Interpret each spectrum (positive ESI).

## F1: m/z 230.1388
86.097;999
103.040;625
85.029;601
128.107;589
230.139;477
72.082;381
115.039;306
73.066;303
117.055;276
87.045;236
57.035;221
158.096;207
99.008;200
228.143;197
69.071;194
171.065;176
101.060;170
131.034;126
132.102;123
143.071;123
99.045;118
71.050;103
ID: Ion C11H20NO4+, likely [M+H]+ of C11H19NO4; structure open. A better scan would help confirm this. Estimated probability 0.83. RT = 3.0 min.
Peaks:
  57.035 C3H5O+
  69.071 C5H9+
  71.050 C4H7O+
  72.082 C4H10N+
  73.066 C4H9O+
  85.029 C4H5O2+
  86.097 C5H12N+
  87.045 C4H7O2+
  99.008 C4H3O3+
  99.045 C5H7O2+
  101.060 C5H9O2+
  103.040 C4H7O3+
  115.039 C5H7O3+
  117.055 C5H9O3+
  128.107 C7H14NO+
  131.034 C5H7O4+
  132.102 C6H14NO2+
  158.096 C11H12N+
  171.065 C8H11O4+
  230.139 precursor

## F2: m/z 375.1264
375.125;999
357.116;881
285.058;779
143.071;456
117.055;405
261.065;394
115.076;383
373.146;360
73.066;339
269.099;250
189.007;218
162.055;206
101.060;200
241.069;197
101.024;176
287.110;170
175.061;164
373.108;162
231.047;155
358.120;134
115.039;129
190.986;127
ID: Neutral losses: H2O to 357.116. Low-mass fragments fit 117.055 C5H9O3+, 115.039 C5H7O3+, 101.060 C5H9O2+, 101.024 C4H5O3+, 73.066 C4H9O+. RT = 3.0 min

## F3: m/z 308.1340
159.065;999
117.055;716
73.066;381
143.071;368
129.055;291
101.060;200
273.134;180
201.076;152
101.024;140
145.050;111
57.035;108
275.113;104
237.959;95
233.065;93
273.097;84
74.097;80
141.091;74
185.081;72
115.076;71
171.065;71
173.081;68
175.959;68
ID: Ion C12H22NO8+, likely [M+NH4]+ of C12H18O8; structure open. Estimated probability 0.72. RT = 3.0 min.
Peaks:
  57.035 C3H5O+
  73.066 C4H9O+
  101.024 C4H5O3+
  101.060 C5H9O2+
  115.076 C6H11O2+
  117.055 C5H9O3+
  129.055 C6H9O3+
  141.091 C8H13O2+
  145.050 C6H9O4+
  159.065 C7H11O4+
  171.065 C8H11O4+
  173.081 C8H13O4+
  185.081 C9H13O4+
  201.076 C9H13O5+
  233.065 C9H13O7+
  273.097 C12H17O7+

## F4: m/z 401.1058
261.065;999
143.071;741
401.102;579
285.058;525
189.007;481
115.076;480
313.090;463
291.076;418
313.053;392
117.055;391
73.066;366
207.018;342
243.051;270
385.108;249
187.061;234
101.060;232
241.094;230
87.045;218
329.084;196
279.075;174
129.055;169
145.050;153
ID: Low-mass fragments fit 117.055 C5H9O3+, 87.045 C4H7O2+, 73.066 C4H9O+. RT = 3.0 min

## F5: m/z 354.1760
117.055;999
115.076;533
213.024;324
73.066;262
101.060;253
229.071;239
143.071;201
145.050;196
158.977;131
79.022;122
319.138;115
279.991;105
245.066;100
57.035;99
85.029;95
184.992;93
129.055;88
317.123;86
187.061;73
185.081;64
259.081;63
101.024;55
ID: Low-mass fragments fit 117.055 C5H9O3+, 101.060 C5H9O2+, 101.024 C4H5O3+, 85.029 C4H5O2+, 73.066 C4H9O+, 57.035 C3H5O+. RT = 3.0 min

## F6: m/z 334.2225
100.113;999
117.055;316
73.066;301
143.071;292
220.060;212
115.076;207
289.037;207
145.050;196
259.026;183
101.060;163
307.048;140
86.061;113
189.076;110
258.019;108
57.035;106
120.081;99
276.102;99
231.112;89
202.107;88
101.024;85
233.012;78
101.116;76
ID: Formula candidates: C16H32NO6+, score 0.52. Assuming C16H32NO6+: fragment formulas: 202.107 C9H16NO4+, 189.076 C8H13O5+, 145.050 C6H9O4+, 117.055 C5H9O3+, 115.076 C6H11O2+, 101.060 C5H9O2+, 101.024 C4H5O3+, 73.066 C4H9O+, 57.035 C3H5O+. RT = 3.0 min

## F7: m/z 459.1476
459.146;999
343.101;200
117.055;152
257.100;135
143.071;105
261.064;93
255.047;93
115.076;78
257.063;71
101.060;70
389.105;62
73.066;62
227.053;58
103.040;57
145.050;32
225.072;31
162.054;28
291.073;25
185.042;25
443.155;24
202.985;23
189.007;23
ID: Low-mass fragments fit 117.055 C5H9O3+, 103.040 C4H7O3+, 73.066 C4H9O+. RT = 3.0 min

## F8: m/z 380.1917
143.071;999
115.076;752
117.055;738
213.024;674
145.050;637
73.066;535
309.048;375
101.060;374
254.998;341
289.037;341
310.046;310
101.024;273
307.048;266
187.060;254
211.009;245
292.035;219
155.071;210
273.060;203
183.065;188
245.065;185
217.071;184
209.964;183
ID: Tentative composition C16H30NO9+. The call may need more than this one scan. Estimated probability 0.52. RT = 3.0 min.
Peaks:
  73.066 C4H9O+
  101.024 C4H5O3+
  101.060 C5H9O2+
  115.076 C6H11O2+
  117.055 C5H9O3+
  145.050 C6H9O4+
  155.071 C8H11O3+
  183.065 C9H11O4+
  187.060 C8H11O5+
  211.009 C5H7O9+
  213.024 C5H9O9+
  217.071 C9H13O6+

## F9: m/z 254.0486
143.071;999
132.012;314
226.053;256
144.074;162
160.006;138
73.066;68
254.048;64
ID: Tentative composition C11H12NO4S+. RT = 3.1 min

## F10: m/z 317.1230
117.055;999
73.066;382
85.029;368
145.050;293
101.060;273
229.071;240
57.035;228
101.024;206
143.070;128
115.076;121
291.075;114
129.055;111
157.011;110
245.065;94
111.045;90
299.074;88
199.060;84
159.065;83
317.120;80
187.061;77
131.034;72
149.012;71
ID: Formula candidates: C14H21O8+, score 0.86. The first would be C14H20O8 as [M+H]+. Assuming C14H21O8+: assigned ions: 245.065 C10H13O7+, 229.071 C10H13O6+, 199.060 C9H11O5+, 187.061 C8H11O5+, 159.065 C7H11O4+, 145.050 C6H9O4+, 131.034 C5H7O4+, 129.055 C6H9O3+, 117.055 C5H9O3+, 115.076 C6H11O2+, 111.045 C6H7O2+, 101.060 C5H9O2+, 101.024 C4H5O3+, 85.029 C4H5O2+, 73.066 C4H9O+, 57.035 C3H5O+. RT = 3.1 min

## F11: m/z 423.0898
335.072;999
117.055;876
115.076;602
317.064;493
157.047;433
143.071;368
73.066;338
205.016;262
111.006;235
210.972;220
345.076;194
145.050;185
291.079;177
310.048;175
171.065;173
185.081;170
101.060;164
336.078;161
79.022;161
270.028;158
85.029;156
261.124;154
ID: Tentative composition C17H20NaO11+. Estimated probability 0.56. RT = 3.1 min.
Peaks:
  73.066 C4H9O+
  85.029 C4H5O2+
  101.060 C5H9O2+
  111.006 C3H4NaO3+
  115.076 C6H11O2+
  117.055 C5H9O3+
  145.050 C6H9O4+
  157.047 C5H10NaO4+
  171.065 C8H11O4+
  185.081 C9H13O4+
  210.972 C4H3O10+
  317.064 C14H14NaO7+

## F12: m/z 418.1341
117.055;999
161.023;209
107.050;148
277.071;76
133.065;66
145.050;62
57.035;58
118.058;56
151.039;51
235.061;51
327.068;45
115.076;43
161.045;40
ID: Tentative composition C17H24NO11+. Estimated probability 0.56. RT = 3.1 min.
Peaks:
  57.035 C3H5O+
  107.050 C7H7O+
  115.076 C6H11O2+
  117.055 C5H9O3+
  133.065 C9H9O+
  145.050 C6H9O4+
  151.039 C8H7O3+
  161.023 C9H5O3+
  161.045 C6H9O5+
  235.061 C12H11O5+
  277.071 C14H13O6+

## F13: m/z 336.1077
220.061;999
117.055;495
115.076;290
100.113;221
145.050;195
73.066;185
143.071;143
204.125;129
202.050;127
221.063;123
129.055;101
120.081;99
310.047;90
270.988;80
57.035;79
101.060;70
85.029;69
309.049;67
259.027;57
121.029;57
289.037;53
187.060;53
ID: Tentative composition C16H18NO7+. Estimated probability 0.78. RT = 3.1 min.
Peaks:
  57.035 C3H5O+
  73.066 C4H9O+
  85.029 C4H5O2+
  101.060 C5H9O2+
  115.076 C6H11O2+
  117.055 C5H9O3+
  120.081 C8H10N+
  121.029 C7H5O2+
  129.055 C6H9O3+
  145.050 C6H9O4+
  187.060 C8H11O5+
  202.050 C11H8NO3+
  220.061 C11H10NO4+

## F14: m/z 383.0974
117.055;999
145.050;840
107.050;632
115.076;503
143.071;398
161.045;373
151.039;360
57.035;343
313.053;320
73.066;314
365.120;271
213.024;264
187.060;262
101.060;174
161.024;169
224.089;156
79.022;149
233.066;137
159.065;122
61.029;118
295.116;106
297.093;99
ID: Tentative composition C17H19O10+. Estimated probability 0.59. RT = 3.1 min.
Peaks:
  57.035 C3H5O+
  61.029 C2H5O2+
  73.066 C4H9O+
  101.060 C5H9O2+
  107.050 C7H7O+
  115.076 C6H11O2+
  117.055 C5H9O3+
  145.050 C6H9O4+
  151.039 C8H7O3+
  161.024 C9H5O3+
  161.045 C6H9O5+
  187.060 C8H11O5+
  213.024 C5H9O9+
  233.066 C9H13O7+

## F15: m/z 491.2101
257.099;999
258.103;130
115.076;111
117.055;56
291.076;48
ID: Tentative composition C20H36NaO12+. Another ion of the same compound would help confirm this. Estimated probability 0.57. RT = 3.1 min.
Peaks:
  115.076 C6H11O2+
  117.055 C5H9O3+
  257.099 C10H18NaO6+

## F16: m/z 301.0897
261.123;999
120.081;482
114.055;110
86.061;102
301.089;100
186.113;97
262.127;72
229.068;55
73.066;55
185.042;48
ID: Low-mass fragments fit 120.081 C8H10N+, 114.055 C5H8NO2+, 86.061 C4H8NO+, 73.066 C4H9O+. RT = 3.1 min

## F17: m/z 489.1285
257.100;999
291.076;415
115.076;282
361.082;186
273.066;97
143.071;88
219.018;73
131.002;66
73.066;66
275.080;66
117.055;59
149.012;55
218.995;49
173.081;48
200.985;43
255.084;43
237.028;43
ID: Low-mass fragments fit 117.055 C5H9O3+, 73.066 C4H9O+. RT = 3.2 min

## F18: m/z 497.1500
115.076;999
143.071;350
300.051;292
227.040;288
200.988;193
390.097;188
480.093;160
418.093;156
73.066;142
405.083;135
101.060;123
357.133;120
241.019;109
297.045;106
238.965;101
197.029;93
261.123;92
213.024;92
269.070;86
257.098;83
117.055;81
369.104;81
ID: Low-mass fragments fit 117.055 C5H9O3+, 73.066 C4H9O+. RT = 3.2 min

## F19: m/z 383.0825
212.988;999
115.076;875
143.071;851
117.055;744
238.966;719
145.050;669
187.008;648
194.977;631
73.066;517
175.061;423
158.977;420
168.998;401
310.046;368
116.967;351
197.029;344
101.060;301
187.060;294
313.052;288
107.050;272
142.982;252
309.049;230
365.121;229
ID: Low-mass fragments fit 117.055 C5H9O3+, 101.060 C5H9O2+, 73.066 C4H9O+. RT = 3.2 min

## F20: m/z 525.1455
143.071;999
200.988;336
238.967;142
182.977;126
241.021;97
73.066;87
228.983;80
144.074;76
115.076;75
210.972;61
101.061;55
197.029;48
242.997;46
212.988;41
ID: Low-mass fragments fit 101.061 C5H9O2+, 73.066 C4H9O+. RT = 3.2 min

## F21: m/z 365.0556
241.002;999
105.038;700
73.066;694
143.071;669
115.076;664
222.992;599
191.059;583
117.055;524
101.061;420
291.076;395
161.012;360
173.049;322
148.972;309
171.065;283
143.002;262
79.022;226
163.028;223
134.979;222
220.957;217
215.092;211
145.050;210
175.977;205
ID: Formula candidates: C14H13N4O6S+, score 0.13. Low-mass fragments fit 117.055 C5H9O3+, 101.061 C5H9O2+, 73.066 C4H9O+. RT = 3.2 min

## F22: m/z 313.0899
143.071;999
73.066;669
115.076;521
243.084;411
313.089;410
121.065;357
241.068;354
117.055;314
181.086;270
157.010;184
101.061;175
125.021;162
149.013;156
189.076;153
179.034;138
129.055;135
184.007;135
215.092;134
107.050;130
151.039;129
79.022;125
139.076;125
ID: Neutral losses: C6H10O5 to 151.039. Low-mass fragments fit 117.055 C5H9O3+, 107.050 C7H7O+, 101.061 C5H9O2+, 73.066 C4H9O+. RT = 3.2 min

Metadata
Organism or sample type: Fusarium fujikuroi
Acquired on: Q Exactive
Treatment: conditioned medium of R. solanacearum ΔrmyA mutant (no ralsolamycin)
Material: culture extract
Medium: high-nitrogen ICI medium (60 mM NH4NO3)
Project: Fusarium
